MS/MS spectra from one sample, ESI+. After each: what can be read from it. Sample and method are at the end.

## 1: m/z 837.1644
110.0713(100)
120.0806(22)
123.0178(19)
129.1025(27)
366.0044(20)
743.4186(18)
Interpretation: Fragments with one fitting formula: 129.1025 C6H13N2O+, 120.0806 C8H10N+, 110.0713 C5H8N3+. Often a marker: 120.0806 (phenylalanine immonium), 110.0713 (histidine immonium); isomers are possible. The spectrum may be mixed. It comes off at 17.3 min. CE 50.

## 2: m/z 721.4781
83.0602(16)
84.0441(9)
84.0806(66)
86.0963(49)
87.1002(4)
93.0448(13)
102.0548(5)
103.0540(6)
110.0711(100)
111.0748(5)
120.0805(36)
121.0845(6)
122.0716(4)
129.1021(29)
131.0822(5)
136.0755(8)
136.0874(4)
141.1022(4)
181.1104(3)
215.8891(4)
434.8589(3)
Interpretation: Fragments with one fitting formula: 136.0755 C8H10NO+, 129.1021 C6H13N2O+, 120.0805 C8H10N+, 110.0711 C5H8N3+, 103.0540 C8H7+, 102.0548 C4H8NO2+, 93.0448 C5H5N2+, 86.0963 C5H12N+, 84.0806 C5H10N+, 84.0441 C4H6NO+, 83.0602 C4H7N2+. Often a marker: 120.0805 (phenylalanine immonium), 110.0711 (histidine immonium), 86.0963 (leucine or isoleucine immonium); isomers are possible. The spectrum may be mixed. It comes off at 17.3 min. CE 50.

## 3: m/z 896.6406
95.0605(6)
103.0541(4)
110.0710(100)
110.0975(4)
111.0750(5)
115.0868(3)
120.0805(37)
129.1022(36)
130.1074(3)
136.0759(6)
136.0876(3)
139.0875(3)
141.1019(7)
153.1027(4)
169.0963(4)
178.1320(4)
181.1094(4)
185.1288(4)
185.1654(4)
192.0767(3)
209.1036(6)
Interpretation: Fragments with one fitting formula: 141.1019 C7H13N2O+, 136.0759 C8H10NO+, 129.1022 C6H13N2O+, 120.0805 C8H10N+, 110.0710 C5H8N3+, 95.0605 C5H7N2+. Often a marker: 120.0805 (phenylalanine immonium), 110.0710 (histidine immonium); isomers are possible. The spectrum may be mixed. It comes off at 17.3 min. CE 50.

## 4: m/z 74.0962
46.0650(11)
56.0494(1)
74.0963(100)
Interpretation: Ion formula C4H12N+; adduct and structure open. Class: Organonitrogen compounds. It comes off at 17.3 min. CE 50.
Fragment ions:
  46.0650 C2H8N+ (loss of C2H4)
  74.0963 C4H12N+ precursor

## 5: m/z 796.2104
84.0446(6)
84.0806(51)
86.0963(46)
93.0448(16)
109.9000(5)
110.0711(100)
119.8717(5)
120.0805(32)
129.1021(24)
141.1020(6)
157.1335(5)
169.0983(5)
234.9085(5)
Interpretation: Fragments with one fitting formula: 141.1020 C7H13N2O+, 129.1021 C6H13N2O+, 120.0805 C8H10N+, 110.0711 C5H8N3+, 93.0448 C5H5N2+, 86.0963 C5H12N+, 84.0806 C5H10N+, 84.0446 C4H6NO+. Often a marker: 120.0805 (phenylalanine immonium), 110.0711 (histidine immonium), 86.0963 (leucine or isoleucine immonium); isomers are possible. The spectrum may be mixed. It comes off at 17.3 min. CE 50.

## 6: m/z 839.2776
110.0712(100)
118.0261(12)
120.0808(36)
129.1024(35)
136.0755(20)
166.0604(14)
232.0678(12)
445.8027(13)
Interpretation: Fragments with one fitting formula: 166.0604 C7H8N3O2+, 136.0755 C8H10NO+, 129.1024 C6H13N2O+, 120.0808 C8H10N+, 110.0712 C5H8N3+. Often a marker: 136.0755 (tyrosine immonium), 120.0808 (phenylalanine immonium), 110.0712 (histidine immonium); isomers are possible. It comes off at 17.3 min. CE 50.

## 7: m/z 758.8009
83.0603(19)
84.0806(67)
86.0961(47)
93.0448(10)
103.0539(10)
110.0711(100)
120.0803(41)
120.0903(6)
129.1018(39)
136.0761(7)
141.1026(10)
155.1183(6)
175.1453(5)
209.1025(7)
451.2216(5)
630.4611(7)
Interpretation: Fragments with one fitting formula: 129.1018 C6H13N2O+, 120.0803 C8H10N+, 110.0711 C5H8N3+, 103.0539 C8H7+, 93.0448 C5H5N2+, 86.0961 C5H12N+, 84.0806 C5H10N+, 83.0603 C4H7N2+. Often a marker: 120.0803 (phenylalanine immonium), 110.0711 (histidine immonium), 86.0961 (leucine or isoleucine immonium); isomers are possible. The spectrum may be mixed. It comes off at 17.3 min. CE 50.

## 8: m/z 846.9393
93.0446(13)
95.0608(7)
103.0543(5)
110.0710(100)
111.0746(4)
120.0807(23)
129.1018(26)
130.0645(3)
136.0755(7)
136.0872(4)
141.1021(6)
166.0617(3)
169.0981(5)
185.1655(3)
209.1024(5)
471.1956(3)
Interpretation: Fragments with one fitting formula: 141.1021 C7H13N2O+, 136.0755 C8H10NO+, 129.1018 C6H13N2O+, 120.0807 C8H10N+, 110.0710 C5H8N3+, 103.0543 C8H7+, 93.0446 C5H5N2+. Often a marker: 120.0807 (phenylalanine immonium), 110.0710 (histidine immonium); isomers are possible. The spectrum may be mixed. It comes off at 17.3 min. CE 50.

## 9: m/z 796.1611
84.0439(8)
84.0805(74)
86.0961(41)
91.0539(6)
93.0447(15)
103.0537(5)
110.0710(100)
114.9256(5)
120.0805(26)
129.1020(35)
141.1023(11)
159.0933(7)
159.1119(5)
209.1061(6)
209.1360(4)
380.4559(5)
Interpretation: Fragments with one fitting formula: 141.1023 C7H13N2O+, 129.1020 C6H13N2O+, 120.0805 C8H10N+, 110.0710 C5H8N3+, 93.0447 C5H5N2+, 91.0539 C7H7+, 86.0961 C5H12N+, 84.0805 C5H10N+, 84.0439 C4H6NO+. Often a marker: 120.0805 (phenylalanine immonium), 110.0710 (histidine immonium), 86.0961 (leucine or isoleucine immonium); isomers are possible. The spectrum may be mixed. It comes off at 17.3 min. CE 50.

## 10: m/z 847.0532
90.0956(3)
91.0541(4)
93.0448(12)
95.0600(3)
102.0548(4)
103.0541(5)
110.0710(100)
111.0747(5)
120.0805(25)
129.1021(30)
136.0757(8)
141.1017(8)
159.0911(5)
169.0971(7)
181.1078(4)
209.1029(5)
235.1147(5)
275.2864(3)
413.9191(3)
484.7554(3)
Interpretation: Fragments with one fitting formula: 169.0971 C8H13N2O2+, 159.0911 C10H11N2+, 141.1017 C7H13N2O+, 136.0757 C8H10NO+, 129.1021 C6H13N2O+, 120.0805 C8H10N+, 110.0710 C5H8N3+, 103.0541 C8H7+, 93.0448 C5H5N2+. Often a marker: 120.0805 (phenylalanine immonium), 110.0710 (histidine immonium); isomers are possible. The spectrum may be mixed. It comes off at 17.3 min. CE 50.

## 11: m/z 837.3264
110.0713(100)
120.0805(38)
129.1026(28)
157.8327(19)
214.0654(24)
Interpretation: Fragments with one fitting formula: 120.0805 C8H10N+, 110.0713 C5H8N3+. Often a marker: 120.0805 (phenylalanine immonium), 110.0713 (histidine immonium); isomers are possible. It comes off at 17.3 min. CE 50.

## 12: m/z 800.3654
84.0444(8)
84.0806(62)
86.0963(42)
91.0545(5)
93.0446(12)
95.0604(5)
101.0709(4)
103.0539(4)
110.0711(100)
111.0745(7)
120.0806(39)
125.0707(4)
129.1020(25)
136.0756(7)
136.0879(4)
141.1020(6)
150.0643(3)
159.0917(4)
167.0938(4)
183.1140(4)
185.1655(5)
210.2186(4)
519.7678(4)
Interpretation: Fragments with one fitting formula: 141.1020 C7H13N2O+, 136.0756 C8H10NO+, 129.1020 C6H13N2O+, 120.0806 C8H10N+, 110.0711 C5H8N3+, 93.0446 C5H5N2+, 91.0545 C7H7+, 86.0963 C5H12N+, 84.0806 C5H10N+, 84.0444 C4H6NO+. Often a marker: 120.0806 (phenylalanine immonium), 110.0711 (histidine immonium), 86.0963 (leucine or isoleucine immonium); isomers are possible. The spectrum may be mixed. It comes off at 17.3 min. CE 50.

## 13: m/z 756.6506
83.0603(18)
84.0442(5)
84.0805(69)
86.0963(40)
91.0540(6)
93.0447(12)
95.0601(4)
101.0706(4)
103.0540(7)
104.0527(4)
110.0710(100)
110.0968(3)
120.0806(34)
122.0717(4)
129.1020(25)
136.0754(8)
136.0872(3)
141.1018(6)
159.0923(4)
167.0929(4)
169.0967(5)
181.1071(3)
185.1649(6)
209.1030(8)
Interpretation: Fragments with one fitting formula: 169.0967 C8H13N2O2+, 141.1018 C7H13N2O+, 136.0754 C8H10NO+, 129.1020 C6H13N2O+, 120.0806 C8H10N+, 110.0710 C5H8N3+, 103.0540 C8H7+, 93.0447 C5H5N2+, 91.0540 C7H7+, 86.0963 C5H12N+, 84.0805 C5H10N+, 83.0603 C4H7N2+. Often a marker: 120.0806 (phenylalanine immonium), 110.0710 (histidine immonium), 86.0963 (leucine or isoleucine immonium); isomers are possible. The spectrum may be mixed. It comes off at 17.3 min. CE 50.

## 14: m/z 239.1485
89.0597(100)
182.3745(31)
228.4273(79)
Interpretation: Ion formula C10H23O6+; adduct and structure open. This scan alone may not settle the call. Some main peaks are unassigned, so the spectrum may be mixed. It comes off at 17.3 min. CE 50.

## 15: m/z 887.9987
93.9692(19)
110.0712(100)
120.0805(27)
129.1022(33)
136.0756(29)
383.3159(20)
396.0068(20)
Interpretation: Fragments with one fitting formula: 136.0756 C8H10NO+, 129.1022 C6H13N2O+, 120.0805 C8H10N+, 110.0712 C5H8N3+. Often a marker: 136.0756 (tyrosine immonium), 120.0805 (phenylalanine immonium), 110.0712 (histidine immonium); isomers are possible. The spectrum may be mixed. It comes off at 17.3 min. CE 50.

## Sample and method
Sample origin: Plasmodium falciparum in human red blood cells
Instrument: Thermo Orbitrap Exploris 240
Time: 12 h
Health: infected
Material: red blood cells
Treatment: vehicle (DMSO)
Strain: PfD7-GFP
Sample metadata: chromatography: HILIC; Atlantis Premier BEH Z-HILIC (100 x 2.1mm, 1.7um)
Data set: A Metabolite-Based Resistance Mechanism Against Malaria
